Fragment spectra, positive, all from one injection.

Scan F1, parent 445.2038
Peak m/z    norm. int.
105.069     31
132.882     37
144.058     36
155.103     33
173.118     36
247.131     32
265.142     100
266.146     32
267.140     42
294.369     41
Ion formula probably C21H33O10+. This scan alone may not settle the call. Some main peaks are unassigned, so the spectrum may be mixed. Eluted at 182 s.

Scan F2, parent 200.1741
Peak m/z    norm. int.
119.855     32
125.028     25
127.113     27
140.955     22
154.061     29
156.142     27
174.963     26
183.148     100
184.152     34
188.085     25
Composition C10H22N3O+; not identified further. This scan alone may not settle the call. Some main peaks are unassigned, so the spectrum may be mixed. Eluted at 231 s.

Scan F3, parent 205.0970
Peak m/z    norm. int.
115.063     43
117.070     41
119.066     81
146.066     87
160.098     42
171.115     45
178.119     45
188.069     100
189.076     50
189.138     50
Ion formula probably C11H13N2O2+. Some main peaks are unassigned, so the spectrum may be mixed. Eluted at 90 s.

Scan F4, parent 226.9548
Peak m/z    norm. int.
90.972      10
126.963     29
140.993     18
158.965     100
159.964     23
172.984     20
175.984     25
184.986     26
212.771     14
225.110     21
Reads as inorganic or metal-containing ion. (p = 0.65). Eluted at 577 s.

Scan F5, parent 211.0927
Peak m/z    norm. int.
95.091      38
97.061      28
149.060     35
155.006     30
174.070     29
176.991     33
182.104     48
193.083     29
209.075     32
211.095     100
Ion formula probably C9H16NaO4+. Another ion of the same compound would help confirm this. Some main peaks are unassigned, so the spectrum may be mixed. Eluted at 219 s.

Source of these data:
Sample origin: Homo sapiens
Mass spectrometer: maXis
Preparation in this study: Moist swabs (50% ethanol), extracted in ethanol-water (1:1); reverse-phase C18 LC, ESI positive, Bruker maXis Impact MS/MS.
Material: skin swab
Extract: ethanol-water (1:1)
Clinical group: healthy
Method: electrospray ionization (positive), C18 reverse phase, maXis Impact
Title: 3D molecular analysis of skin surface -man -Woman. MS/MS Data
